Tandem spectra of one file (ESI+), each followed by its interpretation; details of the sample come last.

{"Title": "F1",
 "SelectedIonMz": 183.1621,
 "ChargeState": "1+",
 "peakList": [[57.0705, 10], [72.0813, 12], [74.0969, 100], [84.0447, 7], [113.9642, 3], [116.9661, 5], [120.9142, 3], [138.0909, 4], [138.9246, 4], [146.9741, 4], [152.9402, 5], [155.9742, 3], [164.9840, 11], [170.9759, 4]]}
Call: Small ions: 74.0969 C4H12N+, 72.0813 C4H10N+. No formula scored well. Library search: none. Observed at 139 s.

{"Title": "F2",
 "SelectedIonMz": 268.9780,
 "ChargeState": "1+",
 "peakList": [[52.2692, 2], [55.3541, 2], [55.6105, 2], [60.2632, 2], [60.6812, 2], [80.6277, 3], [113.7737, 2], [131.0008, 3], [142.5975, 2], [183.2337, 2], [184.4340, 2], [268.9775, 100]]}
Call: Likely siloxane background ion. A better scan would help confirm this. Estimated probability 0.93. Observed at 140 s.

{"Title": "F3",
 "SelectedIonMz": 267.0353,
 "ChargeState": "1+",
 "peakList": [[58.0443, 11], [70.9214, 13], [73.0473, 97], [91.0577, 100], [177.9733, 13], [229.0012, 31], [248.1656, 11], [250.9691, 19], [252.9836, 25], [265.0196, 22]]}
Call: Likely metal adduct ion. A better scan would help confirm this. Estimated probability 0.86. Observed at 146 s.

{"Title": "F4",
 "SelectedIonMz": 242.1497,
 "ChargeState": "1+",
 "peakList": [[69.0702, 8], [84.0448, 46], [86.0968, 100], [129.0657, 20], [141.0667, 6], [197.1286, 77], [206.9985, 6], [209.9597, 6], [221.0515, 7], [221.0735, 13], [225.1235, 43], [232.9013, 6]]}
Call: [M+H]+ of C11H19N3O3; a weak lead is CC(C)CC1NC(=O)C(CCC(N)=O)NC1=O or something close to it. Estimated probability 0.63. Observed at 151 s.
Candidates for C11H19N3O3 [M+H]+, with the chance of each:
- CC(C)CC1NC(=O)C(CCC(N)=O)NC1=O (63%)
- 3-(5-butan-2-yl-3,6-dioxopiperazin-2-yl)propanamide, CCC(C)C1NC(=O)C(CCC(N)=O)NC1=O (in silico) (3%)
- other (34%)
Fragment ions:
- 69.0702 = C5H9+ (C6H11N3O3 lost)
- 84.0448 = C4H6NO+ (C7H14N2O2 lost)
- 86.0968 = C5H12N+ (C6H8N2O3 lost)
- 129.0657 = C5H9N2O2+ (C6H11NO lost)
- 141.0667 = C6H9N2O2+ (C5H11NO lost)
- 197.1286 = C10H17N2O2+ (CH3NO lost)
- 225.1235 = C11H17N2O3+ (NH3 lost)

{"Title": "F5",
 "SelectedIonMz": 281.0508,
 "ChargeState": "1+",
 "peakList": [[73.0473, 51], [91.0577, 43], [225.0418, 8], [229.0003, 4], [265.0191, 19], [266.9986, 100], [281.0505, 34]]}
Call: Likely siloxane background ion. Estimated probability 0.95. Observed at 154 s.

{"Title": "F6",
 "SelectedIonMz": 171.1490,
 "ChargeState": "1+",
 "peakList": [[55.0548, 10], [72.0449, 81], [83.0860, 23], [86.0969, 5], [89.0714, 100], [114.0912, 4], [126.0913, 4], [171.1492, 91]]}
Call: Ion C9H19N2O+, likely [M+H]+ of C9H18N2O; structure open. Estimated probability 0.90. Observed at 160 s.
Candidates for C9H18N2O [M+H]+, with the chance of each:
- 3-Cyclohexyl-1,1-dimethylurea, CN(C)C(=O)NC1CCCCC1 (28%)
- other (72%)
Fragment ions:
- 55.0548 = C4H7+ (C5H12N2O lost)
- 72.0449 = C3H6NO+ (C6H13N lost)
- 83.0860 = C6H11+ (C3H8N2O lost)
- 86.0969 = C5H12N+ (C4H7NO lost)
- 89.0714 = C3H9N2O+ (C6H10 lost)
- 171.1492 = C9H19N2O+ precursor

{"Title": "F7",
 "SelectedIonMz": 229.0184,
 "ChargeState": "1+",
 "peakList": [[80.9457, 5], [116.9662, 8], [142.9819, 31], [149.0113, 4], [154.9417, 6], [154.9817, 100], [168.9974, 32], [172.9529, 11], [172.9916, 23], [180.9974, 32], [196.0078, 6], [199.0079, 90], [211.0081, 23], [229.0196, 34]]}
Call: Losses from the precursor: H2O to 211.0081, CH2O to 199.0079, C2H4O2 to 168.9974. No formula scored well. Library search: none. Observed at 160 s.

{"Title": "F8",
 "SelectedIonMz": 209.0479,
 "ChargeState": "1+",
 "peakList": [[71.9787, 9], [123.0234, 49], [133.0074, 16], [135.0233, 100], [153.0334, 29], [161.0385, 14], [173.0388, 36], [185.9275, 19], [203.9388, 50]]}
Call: Probably not a sample metabolite as such: calcium adduct ion, CaC9H13O3+. Estimated probability 0.57. Observed at 161 s.

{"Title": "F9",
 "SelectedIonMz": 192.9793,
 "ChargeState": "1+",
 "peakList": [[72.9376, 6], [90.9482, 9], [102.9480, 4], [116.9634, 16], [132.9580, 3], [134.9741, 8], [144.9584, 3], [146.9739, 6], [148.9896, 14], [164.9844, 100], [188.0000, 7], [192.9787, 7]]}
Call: Likely inorganic or metal-containing ion. Estimated probability 0.80. Observed at 165 s.

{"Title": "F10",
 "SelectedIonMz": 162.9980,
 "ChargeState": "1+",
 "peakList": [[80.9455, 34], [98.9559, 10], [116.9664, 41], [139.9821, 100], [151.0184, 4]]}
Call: Likely inorganic or metal-containing ion. Estimated probability 0.80. Observed at 175 s.

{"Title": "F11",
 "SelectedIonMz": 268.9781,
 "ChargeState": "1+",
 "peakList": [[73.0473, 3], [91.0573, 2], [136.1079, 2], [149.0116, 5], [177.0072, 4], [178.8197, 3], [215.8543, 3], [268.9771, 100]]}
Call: Likely inorganic or metal-containing ion. A better scan would help confirm this. Estimated probability 0.78. Observed at 178 s.

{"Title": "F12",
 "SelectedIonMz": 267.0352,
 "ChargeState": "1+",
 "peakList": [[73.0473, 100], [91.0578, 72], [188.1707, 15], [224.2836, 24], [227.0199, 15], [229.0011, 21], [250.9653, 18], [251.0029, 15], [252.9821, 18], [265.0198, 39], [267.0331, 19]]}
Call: Likely metal adduct ion. A better scan would help confirm this. Estimated probability 0.95. Observed at 187 s.

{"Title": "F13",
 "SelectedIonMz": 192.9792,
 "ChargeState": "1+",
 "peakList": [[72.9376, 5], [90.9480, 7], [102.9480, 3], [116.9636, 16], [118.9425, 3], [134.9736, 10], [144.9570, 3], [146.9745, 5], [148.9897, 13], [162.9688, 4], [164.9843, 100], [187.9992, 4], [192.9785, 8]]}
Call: Likely inorganic or metal-containing ion. Estimated probability 0.80. Observed at 188 s.

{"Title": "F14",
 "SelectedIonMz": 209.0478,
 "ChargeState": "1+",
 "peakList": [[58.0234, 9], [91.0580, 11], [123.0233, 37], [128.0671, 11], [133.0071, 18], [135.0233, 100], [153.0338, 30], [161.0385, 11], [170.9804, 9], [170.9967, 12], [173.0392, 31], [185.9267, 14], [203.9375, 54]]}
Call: Probably not a sample metabolite as such: calcium adduct ion, CaC9H13O3+. Estimated probability 0.57. Observed at 188 s.

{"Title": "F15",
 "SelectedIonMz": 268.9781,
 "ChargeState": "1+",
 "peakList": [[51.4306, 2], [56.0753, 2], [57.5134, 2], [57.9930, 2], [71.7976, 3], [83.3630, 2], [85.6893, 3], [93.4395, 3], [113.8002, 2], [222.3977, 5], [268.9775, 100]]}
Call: Likely inorganic or metal-containing ion. A better scan would help confirm this. Estimated probability 0.78. Observed at 189 s.

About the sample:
Sample origin: Escherichia coli
Mass spectrometer: Q Exactive HF
Preparation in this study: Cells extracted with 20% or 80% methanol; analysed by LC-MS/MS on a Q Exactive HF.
This injection: extract: 20% methanol; genotype: wild type; strain: BW25113
Study: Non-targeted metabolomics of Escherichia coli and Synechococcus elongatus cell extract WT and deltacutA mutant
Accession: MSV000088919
